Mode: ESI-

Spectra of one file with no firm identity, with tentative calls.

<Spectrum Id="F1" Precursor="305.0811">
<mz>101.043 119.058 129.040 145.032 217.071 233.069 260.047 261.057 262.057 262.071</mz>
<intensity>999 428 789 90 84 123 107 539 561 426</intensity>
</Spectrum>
Tentative composition C19H13O4-. Some main peaks are unassigned, so the spectrum may be mixed.

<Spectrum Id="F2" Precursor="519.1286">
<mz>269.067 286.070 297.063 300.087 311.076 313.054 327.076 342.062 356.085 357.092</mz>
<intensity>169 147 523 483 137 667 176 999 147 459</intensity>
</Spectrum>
Tentative formulas, best first: C23H23N2O12- 0.11. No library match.

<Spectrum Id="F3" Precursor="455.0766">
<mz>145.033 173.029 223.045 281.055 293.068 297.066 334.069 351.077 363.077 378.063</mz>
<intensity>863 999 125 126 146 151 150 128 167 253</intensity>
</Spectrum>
Tentative formulas, best first: C18H19N2O10S- 0.19. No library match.

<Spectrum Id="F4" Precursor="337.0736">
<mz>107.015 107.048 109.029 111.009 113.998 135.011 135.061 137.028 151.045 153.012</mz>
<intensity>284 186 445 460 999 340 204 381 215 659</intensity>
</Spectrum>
Fragments with one fitting formula: 111.009 C5H3O3-. Formula: undetermined. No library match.

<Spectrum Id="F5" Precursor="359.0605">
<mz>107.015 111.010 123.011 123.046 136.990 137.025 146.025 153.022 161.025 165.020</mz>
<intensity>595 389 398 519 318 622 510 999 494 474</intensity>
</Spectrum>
Tentative formulas, best first: C13H10F3N4O5- 0.24. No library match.

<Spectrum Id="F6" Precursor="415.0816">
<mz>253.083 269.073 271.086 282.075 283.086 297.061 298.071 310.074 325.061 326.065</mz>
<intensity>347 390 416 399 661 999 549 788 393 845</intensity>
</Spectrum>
Tentative formulas, best first: C16H19N2O9S- 0.71. If right, neutral C16H20N2O9S, [M-H]-. If C16H19N2O9S-: main product ions: 310.074 C14H16NO5S-, 297.061 C13H13O8-, 253.083 C11H13N2O5-. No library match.

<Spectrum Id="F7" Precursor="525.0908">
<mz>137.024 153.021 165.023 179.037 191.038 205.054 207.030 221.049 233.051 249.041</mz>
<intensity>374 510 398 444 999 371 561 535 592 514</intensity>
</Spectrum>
Tentative composition C26H20Cl2FN4O3-.

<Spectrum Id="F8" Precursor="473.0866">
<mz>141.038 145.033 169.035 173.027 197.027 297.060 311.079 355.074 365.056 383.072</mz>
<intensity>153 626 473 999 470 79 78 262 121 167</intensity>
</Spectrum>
Tentative formulas, best first: C18H21N2O11S- 0.64. If right, neutral C18H22N2O11S, [M-H]-. If C18H21N2O11S-: fragments: 383.072 C15H15N2O10-, 365.056 C13H17O10S-, 169.035 C4H9O7-, 141.038 C7H9OS-. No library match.

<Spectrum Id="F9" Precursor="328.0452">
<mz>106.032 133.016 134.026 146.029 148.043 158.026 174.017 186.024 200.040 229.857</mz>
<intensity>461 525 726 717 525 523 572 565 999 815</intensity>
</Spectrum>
Formula: undetermined. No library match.

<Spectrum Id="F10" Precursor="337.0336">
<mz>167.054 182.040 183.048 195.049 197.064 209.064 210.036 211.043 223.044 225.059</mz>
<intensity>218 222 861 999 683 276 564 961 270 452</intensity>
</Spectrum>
Tentative formulas, best first: C12H18O5PS2- 0.25. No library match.

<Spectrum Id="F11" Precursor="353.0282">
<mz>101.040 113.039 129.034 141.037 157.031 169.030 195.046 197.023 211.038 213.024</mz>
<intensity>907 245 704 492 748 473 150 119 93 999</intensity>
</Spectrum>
Fragments with one fitting formula: 113.039 C9H5-, 101.040 C8H5-. Formula: undetermined. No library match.

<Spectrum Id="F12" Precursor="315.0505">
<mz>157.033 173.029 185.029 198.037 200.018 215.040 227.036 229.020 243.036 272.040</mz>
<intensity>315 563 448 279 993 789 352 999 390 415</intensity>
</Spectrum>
Ion C16H11O7-, likely [M-H]- of C16H12O7; structure open. Some main peaks are unassigned, so the spectrum may be mixed.

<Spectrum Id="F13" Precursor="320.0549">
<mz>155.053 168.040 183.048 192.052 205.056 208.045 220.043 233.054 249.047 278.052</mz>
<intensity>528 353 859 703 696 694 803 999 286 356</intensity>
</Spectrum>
Formula: undetermined. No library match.

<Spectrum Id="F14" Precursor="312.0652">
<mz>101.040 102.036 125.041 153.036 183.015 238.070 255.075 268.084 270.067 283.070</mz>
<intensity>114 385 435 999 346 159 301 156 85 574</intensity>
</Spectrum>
Fragments with one fitting formula: 102.036 C7H4N-, 101.040 C8H5-. Formula: undetermined. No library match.

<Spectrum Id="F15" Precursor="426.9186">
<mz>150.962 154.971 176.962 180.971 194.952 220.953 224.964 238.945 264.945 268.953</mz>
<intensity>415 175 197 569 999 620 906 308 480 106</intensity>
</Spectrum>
Likely inorganic or metal-containing ion.
